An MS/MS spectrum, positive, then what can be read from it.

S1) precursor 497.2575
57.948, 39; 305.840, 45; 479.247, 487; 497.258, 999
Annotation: Tentatively OCCOCCOCCOCCOCCOOCCOCCOCCOCCOCCO or a related isomer (C20H42O12, [M+Na]+). Likely class: Organooxygen compounds. This ion alone may not settle the call. Confidence 0.52. Retention time: 2.5 min.
Fragment ions: 479.247 C20H40NaO11+ loss of H2O; 497.258 C20H42NaO12+ precursor

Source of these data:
Organism or sample type: Homo sapiens
MS platform: Q Exactive
Preparation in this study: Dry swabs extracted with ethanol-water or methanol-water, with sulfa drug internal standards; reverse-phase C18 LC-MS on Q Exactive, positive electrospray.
Extract: ethanol-water (1:1)
Clinical group: Staphylococcus aureus device infection
Method: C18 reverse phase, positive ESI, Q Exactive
Material: skin swab
Treatment: bacteriophage therapy with antibiotics
Time: day 14
Project: Bacteriophage
